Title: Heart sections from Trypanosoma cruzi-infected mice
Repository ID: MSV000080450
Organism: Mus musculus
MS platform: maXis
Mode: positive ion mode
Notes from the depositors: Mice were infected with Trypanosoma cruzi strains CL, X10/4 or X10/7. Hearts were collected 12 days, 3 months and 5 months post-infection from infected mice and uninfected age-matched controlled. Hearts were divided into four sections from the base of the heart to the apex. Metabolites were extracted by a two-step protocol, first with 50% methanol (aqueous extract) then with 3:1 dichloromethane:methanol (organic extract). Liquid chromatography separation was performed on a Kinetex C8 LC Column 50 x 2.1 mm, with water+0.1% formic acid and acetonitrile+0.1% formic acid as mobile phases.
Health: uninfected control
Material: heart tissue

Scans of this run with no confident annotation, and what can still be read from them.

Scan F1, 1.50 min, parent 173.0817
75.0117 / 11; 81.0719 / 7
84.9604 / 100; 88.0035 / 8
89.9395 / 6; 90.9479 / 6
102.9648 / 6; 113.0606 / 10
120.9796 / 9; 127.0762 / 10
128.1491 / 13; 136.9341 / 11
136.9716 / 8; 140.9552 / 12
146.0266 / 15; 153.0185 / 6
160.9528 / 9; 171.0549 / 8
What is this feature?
Likely inorganic or metal-containing ion. A better scan would help confirm this.

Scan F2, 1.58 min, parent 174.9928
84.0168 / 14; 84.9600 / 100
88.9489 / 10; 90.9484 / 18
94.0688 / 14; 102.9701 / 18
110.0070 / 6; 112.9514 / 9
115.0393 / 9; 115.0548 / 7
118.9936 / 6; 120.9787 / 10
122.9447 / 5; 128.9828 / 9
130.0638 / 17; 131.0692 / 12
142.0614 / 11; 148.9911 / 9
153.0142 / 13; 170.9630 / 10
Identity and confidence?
Likely inorganic or metal-containing ion. A better scan would help confirm this.

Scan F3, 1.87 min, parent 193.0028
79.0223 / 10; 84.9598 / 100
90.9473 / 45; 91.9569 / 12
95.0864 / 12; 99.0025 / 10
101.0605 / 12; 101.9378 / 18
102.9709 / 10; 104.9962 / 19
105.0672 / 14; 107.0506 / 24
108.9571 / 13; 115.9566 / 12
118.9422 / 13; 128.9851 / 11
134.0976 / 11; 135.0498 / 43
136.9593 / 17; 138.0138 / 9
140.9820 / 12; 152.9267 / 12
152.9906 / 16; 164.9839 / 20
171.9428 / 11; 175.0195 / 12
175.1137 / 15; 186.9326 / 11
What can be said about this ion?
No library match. Formula: undetermined.

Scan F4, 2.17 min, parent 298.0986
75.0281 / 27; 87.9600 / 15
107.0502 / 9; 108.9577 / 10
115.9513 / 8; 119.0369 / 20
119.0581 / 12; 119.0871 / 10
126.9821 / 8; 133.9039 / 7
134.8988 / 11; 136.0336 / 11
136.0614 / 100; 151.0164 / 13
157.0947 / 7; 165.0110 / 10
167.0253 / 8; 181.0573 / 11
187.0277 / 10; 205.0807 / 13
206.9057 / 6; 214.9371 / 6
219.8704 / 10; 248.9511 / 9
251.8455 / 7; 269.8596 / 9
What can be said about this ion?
Best ion formula, uncertain: C11H16N5O3S+.

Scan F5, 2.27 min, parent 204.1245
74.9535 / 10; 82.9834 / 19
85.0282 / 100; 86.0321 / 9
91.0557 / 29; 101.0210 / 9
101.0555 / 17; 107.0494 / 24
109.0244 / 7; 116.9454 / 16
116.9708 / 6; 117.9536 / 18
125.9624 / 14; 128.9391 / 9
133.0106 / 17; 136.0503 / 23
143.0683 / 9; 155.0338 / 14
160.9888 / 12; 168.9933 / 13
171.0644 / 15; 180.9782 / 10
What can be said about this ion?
Composition C9H18NO4+; not identified further. A better scan would help confirm this. Much of the strong signal is not assigned to this ion.

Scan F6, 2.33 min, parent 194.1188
79.0553 / 13 C6H7+ (loss of C5H9NO2); 80.0519 / 7
90.9469 / 4; 95.0494 / 13 C6H7O+ (loss of C5H9NO)
105.0345 / 12 C7H5O+ (loss of C4H11NO); 107.0488 / 100
107.9485 / 5; 108.0531 / 11
110.0714 / 9; 120.9590 / 8
132.0418 / 5; 133.0490 / 7
133.0940 / 5; 134.0958 / 2
134.9748 / 6; 135.0441 / 100 C8H7O2+ (loss of C3H9N)
135.9778 / 7; 149.0603 / 5 C9H9O2+ (loss of C2H7N)
150.9644 / 3; 152.0295 / 6
165.0048 / 6; 171.0107 / 3
176.0707 / 5; 194.1190 / 36 precursor
Identity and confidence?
Composition C11H16NO2+; not identified further. A better scan would help confirm this.
Possible structures (probability): 13% (4-carboxyphenyl)methyl-trimethylazanium, C[N+](C)(C)Cc1ccc(C(=O)O)cc1 as [M]+; 3% 2-phenyl-2-(trimethylazaniumyl)acetate, C[N+](C)(C)C(C(=O)[O-])c1ccccc1 as [M+H]+; 3% C[N+](C)(C)CC(=O)c1ccc(O)cc1 as [M]+ (in silico); 81% none of these

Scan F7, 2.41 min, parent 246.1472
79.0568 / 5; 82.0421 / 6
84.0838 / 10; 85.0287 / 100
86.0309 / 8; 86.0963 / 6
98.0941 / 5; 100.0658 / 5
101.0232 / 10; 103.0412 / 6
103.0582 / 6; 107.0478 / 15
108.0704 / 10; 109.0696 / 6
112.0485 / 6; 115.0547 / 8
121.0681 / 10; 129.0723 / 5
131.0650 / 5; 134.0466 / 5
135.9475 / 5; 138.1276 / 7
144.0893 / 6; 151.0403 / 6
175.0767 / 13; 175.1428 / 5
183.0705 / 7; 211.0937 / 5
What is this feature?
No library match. Formula: undetermined. By mass alone: 86.0963 C5H12N+, 85.0287 C4H5O2+.

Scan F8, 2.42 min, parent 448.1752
76.0222 / 53 C2H6NS+; 79.0545 / 12 C6H7+
81.0697 / 21 C6H9+; 83.0528 / 20
84.0457 / 100 C4H6NO+; 84.0818 / 32 C5H10N+
86.0985 / 28; 91.0548 / 20 C7H7+
95.0863 / 30 C7H11+; 97.0676 / 11
101.0055 / 11 C4H5OS+; 104.1096 / 11
110.0720 / 34 C5H8N3+; 111.0451 / 23 C6H7O2+
115.0215 / 36 C5H7OS+; 116.0168 / 17 C4H6NOS+
120.0820 / 16 C8H10N+; 123.0817 / 47 C8H11O+
125.0022 / 12; 127.0380 / 21 C4H5N3O2+•
129.1010 / 15; 141.0368 / 16 C5H7N3S+•
141.0946 / 23; 144.0124 / 11 C5H6NO2S+
162.0219 / 26; 175.0432 / 18 C7H11O3S+
179.0504 / 26; 184.0737 / 20 C7H10N3O3+
Annotation?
Best ion formula, uncertain: C18H30N3O8S+. Class: Carboxylic acids and derivatives. A better scan would help confirm this.

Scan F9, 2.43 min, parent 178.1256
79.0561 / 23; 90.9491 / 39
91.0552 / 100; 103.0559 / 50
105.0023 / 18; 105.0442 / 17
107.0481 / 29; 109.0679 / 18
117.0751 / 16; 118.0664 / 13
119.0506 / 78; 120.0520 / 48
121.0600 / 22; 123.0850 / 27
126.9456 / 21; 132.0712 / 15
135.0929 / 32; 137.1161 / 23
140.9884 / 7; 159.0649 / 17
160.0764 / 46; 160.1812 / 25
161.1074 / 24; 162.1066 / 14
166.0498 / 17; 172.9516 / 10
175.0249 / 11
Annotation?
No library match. Formula: undetermined. By mass alone: 118.0664 C8H8N+, 103.0559 C8H7+, 91.0552 C7H7+.

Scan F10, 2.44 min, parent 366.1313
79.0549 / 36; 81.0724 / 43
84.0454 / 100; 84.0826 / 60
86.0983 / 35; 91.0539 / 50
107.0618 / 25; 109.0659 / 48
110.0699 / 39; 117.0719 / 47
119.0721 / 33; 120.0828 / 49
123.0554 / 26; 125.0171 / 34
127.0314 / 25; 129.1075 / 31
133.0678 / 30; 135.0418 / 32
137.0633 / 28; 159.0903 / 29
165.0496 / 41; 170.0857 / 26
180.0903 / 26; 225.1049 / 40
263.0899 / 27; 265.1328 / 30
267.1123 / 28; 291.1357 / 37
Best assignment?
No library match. Formula: undetermined. By mass alone: 120.0828 C8H10N+, 119.0721 C5H11O3+, 117.0719 C9H9+, 86.0983 C5H12N+, 84.0454 C4H6NO+, 79.0549 C6H7+.

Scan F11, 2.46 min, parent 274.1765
79.0528 / 14; 84.0819 / 11 C5H10N+ (loss of C7H14N2O4)
85.0284 / 26 C4H5O2+ (loss of C8H19N3O2); 86.0721 / 9 C3H8N3+ (loss of C9H16O4)
87.0559 / 19 C3H7N2O+ (loss of C9H17NO3); 90.0549 / 100 C3H8NO2+ (loss of C9H16N2O2)
91.0582 / 22; 92.0571 / 9
104.1060 / 13; 105.0430 / 9
109.0648 / 11 C7H9O+ (loss of C5H15N3O3); 110.0750 / 20
114.0671 / 19 C4H8N3O+ (loss of C8H16O3); 114.1290 / 14 C7H16N+ (loss of C5H8N2O4)
115.0549 / 14 C9H7+ (loss of C3H17N3O4); 122.0722 / 12 C6H8N3+ (loss of C6H16O4)
130.0627 / 15 C4H8N3O2+ (loss of C8H16O2); 131.0921 / 16
132.0783 / 92 C4H10N3O2+ (loss of C8H14O2); 133.0639 / 12 C7H7N3+•
142.1237 / 16 C8H16NO+ (loss of C4H8N2O3); 150.0955 / 12
161.0667 / 11; 172.1079 / 13
184.0775 / 10; 208.0096 / 10
210.0119 / 11; 274.1759 / 19 precursor
Identity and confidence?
Best ion formula, uncertain: C12H24N3O4+. A better scan would help confirm this.

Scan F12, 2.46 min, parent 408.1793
79.0558 / 15 C6H7+; 84.0810 / 8 C5H10N+
86.0970 / 100 C5H12N+; 91.0542 / 8 C7H7+
93.0692 / 8; 96.0900 / 8
98.9866 / 10; 103.0535 / 8
104.1088 / 28 C5H14NO+; 115.0502 / 6
116.0188 / 6; 125.0003 / 70 C2H6O4P+
126.0469 / 6; 127.0315 / 6
129.1057 / 12; 138.0907 / 10
143.0860 / 7 C11H11+; 144.0863 / 6
167.0824 / 11; 179.0718 / 7 C10H11O3+
179.0897 / 8; 180.0700 / 8
184.0744 / 85 C5H15NO4P+; 196.0674 / 8
279.1136 / 8; 349.1187 / 7
377.1451 / 6; 408.1791 / 20 precursor
What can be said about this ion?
Best ion formula, uncertain: C17H31NO8P+.

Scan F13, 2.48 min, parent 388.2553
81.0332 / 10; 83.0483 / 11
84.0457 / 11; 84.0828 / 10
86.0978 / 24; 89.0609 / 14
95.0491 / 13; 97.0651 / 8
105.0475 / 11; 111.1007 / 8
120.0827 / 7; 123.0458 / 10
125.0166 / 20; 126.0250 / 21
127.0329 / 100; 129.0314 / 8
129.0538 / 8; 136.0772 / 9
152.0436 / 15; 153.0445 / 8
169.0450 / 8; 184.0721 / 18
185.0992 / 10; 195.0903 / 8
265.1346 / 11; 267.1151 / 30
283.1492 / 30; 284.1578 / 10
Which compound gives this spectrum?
Best ion formula, uncertain: C16H38NO9+. A better scan would help confirm this. Much of the strong signal is not assigned to this ion.

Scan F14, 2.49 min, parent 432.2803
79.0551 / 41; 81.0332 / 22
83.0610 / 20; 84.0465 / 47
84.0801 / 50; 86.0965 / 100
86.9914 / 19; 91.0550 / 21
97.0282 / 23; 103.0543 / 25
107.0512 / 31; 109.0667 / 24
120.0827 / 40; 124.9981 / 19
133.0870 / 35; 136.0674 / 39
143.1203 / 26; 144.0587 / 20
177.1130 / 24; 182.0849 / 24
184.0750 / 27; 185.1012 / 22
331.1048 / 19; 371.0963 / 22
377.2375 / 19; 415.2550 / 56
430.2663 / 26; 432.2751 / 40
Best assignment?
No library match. Formula: undetermined. Precursor loses NH3 to 415.2550. By mass alone: 120.0827 C8H10N+, 109.0667 C7H9O+, 91.0550 C7H7+, 86.0965 C5H12N+, 83.0610 C4H7N2+, 79.0551 C6H7+.

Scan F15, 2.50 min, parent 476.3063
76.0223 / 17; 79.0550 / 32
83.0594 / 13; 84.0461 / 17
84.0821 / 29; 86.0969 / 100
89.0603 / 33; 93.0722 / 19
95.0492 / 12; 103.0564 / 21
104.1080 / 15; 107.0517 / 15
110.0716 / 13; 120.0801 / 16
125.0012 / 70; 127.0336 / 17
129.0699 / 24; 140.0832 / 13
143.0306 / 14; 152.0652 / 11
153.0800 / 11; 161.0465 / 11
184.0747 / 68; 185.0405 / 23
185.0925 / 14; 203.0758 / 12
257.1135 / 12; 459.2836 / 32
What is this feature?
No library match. Formula: undetermined. Precursor loses NH3 to 459.2836. By mass alone: 110.0716 C5H8N3+, 104.1080 C5H14NO+, 89.0603 C4H9O2+, 86.0969 C5H12N+, 84.0821 C5H10N+, 84.0461 C4H6NO+, 79.0550 C6H7+.
